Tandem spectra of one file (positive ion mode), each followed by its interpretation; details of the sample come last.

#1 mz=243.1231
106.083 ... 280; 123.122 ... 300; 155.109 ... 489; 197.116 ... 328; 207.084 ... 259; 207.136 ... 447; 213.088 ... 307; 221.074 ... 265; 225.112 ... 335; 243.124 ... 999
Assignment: Ion formula probably C12H19O5+. A better scan would help confirm this. Some main peaks are unassigned, so the spectrum may be mixed. It comes off at 212 s.

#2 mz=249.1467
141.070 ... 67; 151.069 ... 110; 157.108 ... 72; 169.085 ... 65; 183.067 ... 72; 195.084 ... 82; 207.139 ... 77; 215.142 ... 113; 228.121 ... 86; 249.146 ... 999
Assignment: Ion formula probably C13H22NaO3+. Another ion of the same compound would help confirm this. It comes off at 213 s.

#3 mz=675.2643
139.079 ... 137; 151.041 ... 722 "C8H7O3+"; 169.050 ... 558 "C8H9O4+"; 181.046 ... 186; 194.109 ... 147; 313.092 ... 999 "C14H17O8+"; 322.090 ... 172; 381.199 ... 140; 548.170 ... 154; 637.324 ... 140
Assignment: Tentatively COc1cc(CC(CO)C(CO)Cc2ccc(OC3OC(COC(=O)c4ccc(O)c(OC)c4)C(O)C(O)C3O)c(OC)c2)ccc1O or a related isomer (C34H42O14, [M+H]+). Likely class: Lignan glycosides. A better scan would help confirm this. It comes off at 213 s.
Candidates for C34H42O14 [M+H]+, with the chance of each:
  39% COc1cc(CC(CO)C(CO)Cc2ccc(OC3OC(COC(=O)c4ccc(O)c(OC)c4)C(O)C(O)C3O)c(OC)c2)ccc1O
  61% none of these

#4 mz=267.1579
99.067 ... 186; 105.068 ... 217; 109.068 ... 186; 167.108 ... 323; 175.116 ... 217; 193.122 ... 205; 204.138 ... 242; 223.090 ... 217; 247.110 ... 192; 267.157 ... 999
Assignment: The ion is C15H23O4+. It comes off at 215 s.

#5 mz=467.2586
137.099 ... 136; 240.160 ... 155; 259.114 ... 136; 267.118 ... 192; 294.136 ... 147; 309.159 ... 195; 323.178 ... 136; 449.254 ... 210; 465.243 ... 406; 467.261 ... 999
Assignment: Unassigned. It comes off at 215 s.

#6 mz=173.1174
91.054 ... 190 "C7H7+ loss of C2H10O3"; 93.069 ... 232 "C7H9+ loss of C2H8O3"; 95.087 ... 584 "C7H11+ loss of C2H6O3"; 109.102 ... 211 "C8H13+ loss of CH2O2 + H2O"; 113.096 ... 640 "C7H13O+ loss of C2H4O2"; 137.098 ... 999 "C9H13O+ loss of 2 H2O"; 145.065 ... 176; 154.098 ... 232; 155.113 ... 190; 173.117 ... 394 "C9H17O3+ precursor"
Assignment: C9H17O3+; most likely C9H16O3 as [M+H]+. No structure assigned. It comes off at 216 s.
Candidates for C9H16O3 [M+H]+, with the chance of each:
  11% 4-hydroxy-6-(2-methylpropyl)oxan-2-one, CC(C)CC1CC(O)CC(=O)O1
  8% 4-hydroxy-3-methyl-6-propan-2-yloxan-2-one, CC(C)C1CC(O)C(C)C(=O)O1
  6% Prelactone B, CC(C)C1OC(=O)CC(O)C1C
  6% 6-tert-butyl-4-hydroxyoxan-2-one, CC(C)(C)C1CC(O)CC(=O)O1
  69% none of these

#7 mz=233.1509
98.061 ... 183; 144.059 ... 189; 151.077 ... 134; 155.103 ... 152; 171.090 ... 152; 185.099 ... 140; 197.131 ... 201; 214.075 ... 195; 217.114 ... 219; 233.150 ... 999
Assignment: The ion is C13H22NaO2+. Another ion of the same compound would help confirm this. It comes off at 216 s.

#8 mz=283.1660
106.930 ... 51; 107.050 ... 999 "C7H7O+"; 108.054 ... 57; 113.057 ... 48; 133.067 ... 78; 147.080 ... 59 "C10H11O+"; 164.119 ... 60; 189.127 ... 259 "C13H17O+ loss of C6H6O"; 265.147 ... 83; 283.170 ... 612 "C19H23O2+ precursor"
Assignment: Ion formula probably C19H23O2+. A better scan would help confirm this. It comes off at 217 s.

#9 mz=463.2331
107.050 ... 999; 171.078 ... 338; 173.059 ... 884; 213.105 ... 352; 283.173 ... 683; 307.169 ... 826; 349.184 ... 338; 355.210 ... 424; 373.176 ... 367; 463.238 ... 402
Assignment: Ion formula probably C25H35O8+. A better scan would help confirm this. It comes off at 217 s.

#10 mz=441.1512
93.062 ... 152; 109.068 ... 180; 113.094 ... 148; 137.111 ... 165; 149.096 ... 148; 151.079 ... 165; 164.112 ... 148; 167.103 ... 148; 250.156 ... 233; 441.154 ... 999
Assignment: The ion is C22H26NaO8+. Another ion of the same compound would help confirm this. It comes off at 219 s.

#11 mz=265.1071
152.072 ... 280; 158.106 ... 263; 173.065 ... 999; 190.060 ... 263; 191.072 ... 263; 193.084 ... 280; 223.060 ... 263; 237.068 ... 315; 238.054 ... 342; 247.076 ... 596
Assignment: Ion formula probably C14H17O5+. A better scan would help confirm this. Some main peaks are unassigned, so the spectrum may be mixed. It comes off at 219 s.

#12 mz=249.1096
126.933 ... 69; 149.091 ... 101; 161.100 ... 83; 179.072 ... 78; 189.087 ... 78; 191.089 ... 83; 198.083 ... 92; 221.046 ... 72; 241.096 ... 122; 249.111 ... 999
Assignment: The ion is C12H18NaO4+. Another ion of the same compound would help confirm this. It comes off at 220 s.

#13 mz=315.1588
98.061 ... 159; 103.051 ... 129; 107.051 ... 999 "C7H7O+"; 133.065 ... 893 "C9H9O+"; 134.069 ... 331; 149.062 ... 185; 150.064 ... 235; 191.109 ... 351 "C12H15O2+"; 282.175 ... 155; 297.143 ... 202
Assignment: C19H23O4+; most likely C19H22O4 as [M+H]+. No structure assigned. It comes off at 220 s.
Candidates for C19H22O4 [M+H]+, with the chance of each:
  15% Platyphyllonol, O=C(CCc1ccc(O)cc1)CC(O)CCc1ccc(O)cc1
  85% none of these

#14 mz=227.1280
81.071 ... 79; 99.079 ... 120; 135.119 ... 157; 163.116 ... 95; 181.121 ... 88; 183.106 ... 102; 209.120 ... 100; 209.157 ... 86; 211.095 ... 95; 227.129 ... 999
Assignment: Ion formula probably C12H19O4+. It comes off at 221 s.

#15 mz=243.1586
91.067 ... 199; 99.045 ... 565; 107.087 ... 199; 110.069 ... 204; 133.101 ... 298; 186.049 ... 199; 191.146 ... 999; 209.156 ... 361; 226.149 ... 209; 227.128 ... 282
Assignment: Ion formula probably C13H23O4+. A better scan would help confirm this. Some main peaks are unassigned, so the spectrum may be mixed. It comes off at 222 s.

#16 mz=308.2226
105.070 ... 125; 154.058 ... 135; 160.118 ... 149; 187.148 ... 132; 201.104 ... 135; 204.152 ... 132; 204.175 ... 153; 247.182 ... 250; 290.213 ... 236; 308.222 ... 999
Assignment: Ion formula probably C18H30NO3+. A better scan would help confirm this. It comes off at 223 s.

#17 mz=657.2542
140.054 ... 42; 181.050 ... 999 "C9H9O4+"; 182.053 ... 127; 199.064 ... 86; 315.162 ... 46; 321.145 ... 52 "C21H21O3+"; 343.104 ... 305 "C15H19O9+"; 344.107 ... 66; 345.110 ... 52; 352.210 ... 43
Assignment: C34H41O13+; most likely C34H40O13 as [M+H]+. No structure assigned. It comes off at 223 s.
Candidates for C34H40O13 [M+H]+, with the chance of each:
  12% COc1cc(C(=O)OCC2OC(OC(CCc3ccc(O)cc3)CC(=O)CCc3ccc(O)cc3)C(O)C(O)C2O)cc(OC)c1O (in silico)
  88% none of these

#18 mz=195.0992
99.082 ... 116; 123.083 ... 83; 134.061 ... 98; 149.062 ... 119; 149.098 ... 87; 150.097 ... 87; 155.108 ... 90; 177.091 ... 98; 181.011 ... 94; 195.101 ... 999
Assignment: The ion is C9H16NaO3+. Another ion of the same compound would help confirm this. It comes off at 224 s.

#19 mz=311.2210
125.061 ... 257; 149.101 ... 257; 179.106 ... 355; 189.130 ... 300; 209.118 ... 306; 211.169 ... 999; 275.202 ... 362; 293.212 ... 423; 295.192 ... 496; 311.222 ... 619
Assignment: Ion formula probably C18H31O4+. It comes off at 226 s.

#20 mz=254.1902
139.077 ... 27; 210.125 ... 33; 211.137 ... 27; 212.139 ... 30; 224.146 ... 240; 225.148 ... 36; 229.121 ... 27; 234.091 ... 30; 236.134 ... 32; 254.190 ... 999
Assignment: Ion formula probably C18H24N+. It comes off at 227 s.

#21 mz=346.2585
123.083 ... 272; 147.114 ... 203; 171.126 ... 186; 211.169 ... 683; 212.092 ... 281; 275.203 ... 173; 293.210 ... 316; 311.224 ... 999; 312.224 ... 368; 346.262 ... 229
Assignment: Ion formula probably C18H36NO5+. A better scan would help confirm this. It comes off at 229 s.

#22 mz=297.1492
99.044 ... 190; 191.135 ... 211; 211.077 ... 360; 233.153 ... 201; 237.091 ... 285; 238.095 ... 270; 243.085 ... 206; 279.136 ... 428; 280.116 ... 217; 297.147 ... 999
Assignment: Ion formula probably C19H21O3+. A better scan would help confirm this. Some main peaks are unassigned, so the spectrum may be mixed. It comes off at 230 s.

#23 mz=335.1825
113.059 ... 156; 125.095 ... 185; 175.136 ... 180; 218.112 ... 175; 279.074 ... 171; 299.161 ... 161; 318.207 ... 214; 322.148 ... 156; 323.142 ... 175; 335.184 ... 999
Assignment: Ion formula probably C17H28NaO5+. Another ion of the same compound would help confirm this. Some main peaks are unassigned, so the spectrum may be mixed. It comes off at 232 s.

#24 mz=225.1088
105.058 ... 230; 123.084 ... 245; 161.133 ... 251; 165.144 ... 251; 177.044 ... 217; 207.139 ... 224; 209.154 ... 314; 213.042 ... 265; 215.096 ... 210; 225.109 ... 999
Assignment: Ion formula probably C10H18NaO4+. Another ion of the same compound would help confirm this. Some main peaks are unassigned, so the spectrum may be mixed. It comes off at 233 s.

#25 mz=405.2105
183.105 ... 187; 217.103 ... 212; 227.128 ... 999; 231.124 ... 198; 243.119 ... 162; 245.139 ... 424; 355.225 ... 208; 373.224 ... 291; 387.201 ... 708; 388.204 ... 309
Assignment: Precursor loses H2O to 387.201. It comes off at 234 s.

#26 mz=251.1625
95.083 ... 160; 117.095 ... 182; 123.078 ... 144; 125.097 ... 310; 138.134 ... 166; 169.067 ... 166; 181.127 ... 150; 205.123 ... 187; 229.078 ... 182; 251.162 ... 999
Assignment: The ion is C15H23O3+. A better scan would help confirm this. Some main peaks are unassigned, so the spectrum may be mixed. It comes off at 236 s.

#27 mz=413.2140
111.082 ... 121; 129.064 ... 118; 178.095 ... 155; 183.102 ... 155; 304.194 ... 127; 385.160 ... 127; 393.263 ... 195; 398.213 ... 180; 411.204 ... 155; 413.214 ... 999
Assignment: The ion is C19H34NaO8+. Another ion of the same compound would help confirm this. It comes off at 236 s.

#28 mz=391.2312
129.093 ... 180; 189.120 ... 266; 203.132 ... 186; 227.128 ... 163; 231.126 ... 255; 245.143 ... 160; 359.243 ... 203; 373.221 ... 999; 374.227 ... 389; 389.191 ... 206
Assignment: The ion is C19H35O8+. A better scan would help confirm this. It comes off at 237 s.

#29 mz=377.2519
97.103 ... 279; 107.054 ... 160; 125.095 ... 200 "C8H13O+"; 143.107 ... 438 "C8H15O2+"; 189.150 ... 170 "C10H21O3+"; 217.145 ... 999 "C11H21O4+"; 218.145 ... 160; 359.245 ... 890 "C19H35O6+ loss of H2O"; 360.245 ... 255; 361.244 ... 153
Assignment: Ion formula probably C19H37O7+. It comes off at 237 s.

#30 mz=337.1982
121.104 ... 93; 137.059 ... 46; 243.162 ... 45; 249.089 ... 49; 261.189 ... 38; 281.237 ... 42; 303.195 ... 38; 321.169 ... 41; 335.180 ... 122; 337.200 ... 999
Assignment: Ion formula probably C15H25N6O3+. A better scan would help confirm this. It comes off at 237 s.

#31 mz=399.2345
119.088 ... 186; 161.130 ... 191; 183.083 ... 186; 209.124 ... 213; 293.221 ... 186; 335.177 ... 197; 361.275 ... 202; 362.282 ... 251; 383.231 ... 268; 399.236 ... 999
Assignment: The ion is C19H36NaO7+. Another ion of the same compound would help confirm this. Some main peaks are unassigned, so the spectrum may be mixed. It comes off at 239 s.

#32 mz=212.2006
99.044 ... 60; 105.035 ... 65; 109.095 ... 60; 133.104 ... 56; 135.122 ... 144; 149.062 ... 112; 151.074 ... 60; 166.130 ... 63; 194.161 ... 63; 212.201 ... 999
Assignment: Ion formula probably C13H26NO+. A better scan would help confirm this. It comes off at 240 s.

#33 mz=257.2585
86.095 ... 32 "C5H12N+"; 105.037 ... 105; 162.843 ... 34; 163.076 ... 127; 164.076 ... 84; 178.999 ... 32; 212.201 ... 560 "C13H26NO+ loss of C2H7N"; 213.200 ... 154; 239.127 ... 46; 257.259 ... 999 "C15H33N2O+ precursor"
Assignment: Ion formula probably C15H33N2O+. A better scan would help confirm this. It comes off at 242 s.

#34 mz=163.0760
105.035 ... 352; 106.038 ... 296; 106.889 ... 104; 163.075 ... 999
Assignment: The ion is C10H11O2+. A better scan would help confirm this. It comes off at 243 s.

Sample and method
Organism or sample type: Homo sapiens
Mass spectrometer: maXis
Preparation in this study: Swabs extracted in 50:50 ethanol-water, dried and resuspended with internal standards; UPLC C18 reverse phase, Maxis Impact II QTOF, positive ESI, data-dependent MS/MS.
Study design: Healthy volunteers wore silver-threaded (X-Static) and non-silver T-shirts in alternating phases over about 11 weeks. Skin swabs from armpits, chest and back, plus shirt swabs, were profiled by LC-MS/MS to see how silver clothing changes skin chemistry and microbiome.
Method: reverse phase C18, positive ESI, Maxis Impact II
Time: Week 10
Clinical group: healthy
Material: skin swab, lower back
Dataset: Lululemon clothes study
